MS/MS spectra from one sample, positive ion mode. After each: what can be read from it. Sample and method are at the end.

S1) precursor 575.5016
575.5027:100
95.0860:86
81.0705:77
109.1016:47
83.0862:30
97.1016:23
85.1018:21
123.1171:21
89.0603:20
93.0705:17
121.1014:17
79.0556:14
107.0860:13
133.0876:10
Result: Fragments with one fitting formula: 123.1171 C9H15+, 121.1014 C9H13+, 109.1016 C8H13+, 107.0860 C8H11+, 97.1016 C7H13+, 95.0860 C7H11+, 93.0705 C7H9+, 89.0603 C4H9O2+, 85.1018 C6H13+, 83.0862 C6H11+, 81.0705 C6H9+. Commonly read as 89.0603 (polyethylene glycol unit), though other structures fit. tR 5.4 min.

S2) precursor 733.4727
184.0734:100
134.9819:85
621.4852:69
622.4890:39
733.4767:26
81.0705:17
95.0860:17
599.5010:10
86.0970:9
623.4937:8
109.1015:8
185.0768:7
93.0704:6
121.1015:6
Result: Fragments with one fitting formula: 121.1015 C9H13+, 109.1015 C8H13+, 95.0860 C7H11+, 93.0704 C7H9+, 86.0970 C5H12N+, 81.0705 C6H9+. tR 5.4 min.

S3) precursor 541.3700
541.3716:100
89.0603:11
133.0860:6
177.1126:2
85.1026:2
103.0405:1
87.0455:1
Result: Ion formula probably C28H54NaO8+. This ion alone may not settle the call. Confidence 0.62. tR 5.4 min.

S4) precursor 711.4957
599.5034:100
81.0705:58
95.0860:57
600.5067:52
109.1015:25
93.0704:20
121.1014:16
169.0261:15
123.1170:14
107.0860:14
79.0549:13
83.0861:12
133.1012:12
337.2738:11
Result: Ion C40H72O8P+, likely [M+H]+ of C40H71O8P; structure open. Likely class: Glycerophospholipids. Confidence 0.90. tR 5.4 min.
Ranked candidates for C40H71O8P [M+H]+: 0.30 CCCCCC=CCC=CCCCCCCCC(=O)OCC(COP(=O)(O)OC)OC(=O)CCCCCCCC=CCC=CCCCCC; 0.70 not listed
Peaks: 79.0549 C6H7+; 81.0705 C6H9+; 83.0861 C6H11+; 93.0704 C7H9+; 95.0860 C7H11+; 107.0860 C8H11+; 109.1015 C8H13+; 121.1014 C9H13+; 123.1170 C9H15+; 133.1012 C10H13+; 169.0261 C4H10O5P+; 337.2738 C21H37O3+; 599.5034 C39H67O4+

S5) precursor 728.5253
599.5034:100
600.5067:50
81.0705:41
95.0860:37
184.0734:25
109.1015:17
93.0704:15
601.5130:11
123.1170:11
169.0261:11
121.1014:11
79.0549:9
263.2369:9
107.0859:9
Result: Ion formula probably C40H75NO8P+. A better scan would help confirm this. Confidence 0.72. tR 5.4 min.
Peaks: 79.0549 C6H7+; 81.0705 C6H9+; 93.0704 C7H9+; 95.0860 C7H11+; 107.0859 C8H11+; 109.1015 C8H13+; 121.1014 C9H13+; 123.1170 C9H15+; 169.0261 C4H10O5P+; 184.0734 C5H15NO4P+; 263.2369 C18H31O+; 599.5034 C39H67O4+

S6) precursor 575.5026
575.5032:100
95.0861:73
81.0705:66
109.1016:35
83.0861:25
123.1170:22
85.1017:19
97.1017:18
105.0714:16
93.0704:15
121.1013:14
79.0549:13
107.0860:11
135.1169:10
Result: Ion formula probably C37H67O4+. tR 5.5 min.
Peaks: 79.0549 C6H7+; 81.0705 C6H9+; 83.0861 C6H11+; 85.1017 C6H13+; 93.0704 C7H9+; 95.0861 C7H11+; 97.1017 C7H13+; 107.0860 C8H11+; 109.1016 C8H13+; 121.1013 C9H13+; 123.1170 C9H15+; 135.1169 C10H15+; 575.5032 C37H67O4+ (precursor)

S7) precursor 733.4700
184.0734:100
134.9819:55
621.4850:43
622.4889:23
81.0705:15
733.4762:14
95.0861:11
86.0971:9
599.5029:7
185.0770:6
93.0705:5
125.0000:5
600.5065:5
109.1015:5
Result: Fragments with one fitting formula: 95.0861 C7H11+, 93.0705 C7H9+, 86.0971 C5H12N+, 81.0705 C6H9+. tR 5.5 min.

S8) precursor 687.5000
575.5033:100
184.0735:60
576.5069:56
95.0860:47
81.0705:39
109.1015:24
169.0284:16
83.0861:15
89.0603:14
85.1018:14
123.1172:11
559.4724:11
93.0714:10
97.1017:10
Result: Fragments with one fitting formula: 123.1172 C9H15+, 109.1015 C8H13+, 97.1017 C7H13+, 95.0860 C7H11+, 89.0603 C4H9O2+, 85.1018 C6H13+, 83.0861 C6H11+, 81.0705 C6H9+. tR 5.5 min.

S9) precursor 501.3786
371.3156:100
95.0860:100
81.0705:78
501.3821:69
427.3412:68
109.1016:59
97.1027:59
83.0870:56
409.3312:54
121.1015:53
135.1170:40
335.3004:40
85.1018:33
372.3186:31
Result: Fragments with one fitting formula: 135.1170 C10H15+, 121.1015 C9H13+, 109.1016 C8H13+, 95.0860 C7H11+, 85.1018 C6H13+, 81.0705 C6H9+. Candidate ion formulas, none certain: C28H53O7+, score 0.40. tR 5.5 min.

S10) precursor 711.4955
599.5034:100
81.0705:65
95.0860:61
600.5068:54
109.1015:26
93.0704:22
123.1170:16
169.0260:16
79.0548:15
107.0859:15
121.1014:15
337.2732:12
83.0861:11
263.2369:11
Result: Ion C40H72O8P+, likely [M+H]+ of C40H71O8P; structure open. Likely class: Glycerophospholipids. Confidence 0.90. tR 5.5 min.
Ranked candidates for C40H71O8P [M+H]+: 0.30 CCCCCC=CCC=CCCCCCCCC(=O)OCC(COP(=O)(O)OC)OC(=O)CCCCCCCC=CCC=CCCCCC; 0.70 not listed
Peaks: 79.0548 C6H7+; 81.0705 C6H9+; 83.0861 C6H11+; 93.0704 C7H9+; 95.0860 C7H11+; 107.0859 C8H11+; 109.1015 C8H13+; 121.1014 C9H13+; 123.1170 C9H15+; 169.0260 C4H10O5P+; 263.2369 C18H31O+; 337.2732 C21H37O3+; 599.5034 C39H67O4+

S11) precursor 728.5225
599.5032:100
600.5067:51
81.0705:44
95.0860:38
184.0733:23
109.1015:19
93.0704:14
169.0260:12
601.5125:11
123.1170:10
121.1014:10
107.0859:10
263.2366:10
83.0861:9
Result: Ion formula probably C40H75NO8P+. Confidence 0.85. tR 5.5 min.
Peaks: 81.0705 C6H9+; 83.0861 C6H11+; 93.0704 C7H9+; 95.0860 C7H11+; 107.0859 C8H11+; 109.1015 C8H13+; 121.1014 C9H13+; 123.1170 C9H15+; 169.0260 C4H10O5P+; 184.0733 C5H15NO4P+; 263.2366 C18H31O+; 599.5032 C39H67O4+

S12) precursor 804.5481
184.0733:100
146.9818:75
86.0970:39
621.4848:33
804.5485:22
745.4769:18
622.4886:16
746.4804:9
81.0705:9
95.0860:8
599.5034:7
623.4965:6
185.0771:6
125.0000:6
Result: Ion formula probably C44H80NNaO8P+. Likely class: Glycerophospholipids. Confidence 0.88. tR 5.6 min.
Peaks: 81.0705 C6H9+; 86.0970 C5H12N+; 95.0860 C7H11+; 146.9818 C2H5NaO4P+; 745.4769 C41H71NaO8P+ (C3H9N lost); 804.5485 C44H80NNaO8P+ (precursor)

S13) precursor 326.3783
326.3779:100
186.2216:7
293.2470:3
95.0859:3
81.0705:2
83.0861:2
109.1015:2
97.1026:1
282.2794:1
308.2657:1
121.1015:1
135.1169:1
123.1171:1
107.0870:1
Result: Ion formula C22H48N+; adduct and structure open. tR 5.6 min.

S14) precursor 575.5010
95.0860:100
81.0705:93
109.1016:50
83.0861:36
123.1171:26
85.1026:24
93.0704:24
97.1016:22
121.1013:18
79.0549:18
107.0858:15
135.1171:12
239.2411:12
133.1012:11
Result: Fragments with one fitting formula: 135.1171 C10H15+, 133.1012 C10H13+, 123.1171 C9H15+, 121.1013 C9H13+, 109.1016 C8H13+, 107.0858 C8H11+, 97.1016 C7H13+, 95.0860 C7H11+, 93.0704 C7H9+, 83.0861 C6H11+, 81.0705 C6H9+, 79.0549 C6H7+. Candidate ion formulas, none certain: C37H67O4+, score 0.19. tR 5.6 min.

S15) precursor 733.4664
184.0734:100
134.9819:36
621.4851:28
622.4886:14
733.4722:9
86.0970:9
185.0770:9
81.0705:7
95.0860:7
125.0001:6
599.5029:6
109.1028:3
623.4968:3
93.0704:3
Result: Fragments with one fitting formula: 95.0860 C7H11+, 86.0970 C5H12N+, 81.0705 C6H9+. tR 5.6 min.

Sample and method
Sample origin: Zea mays
Instrument: Q-Exactive
Method: Q-Exactive LC-MS/MS
Health: healthy
Title: 3D-Maize I
Tags: Maize, Metabolomics, LC-MS/MS
Repository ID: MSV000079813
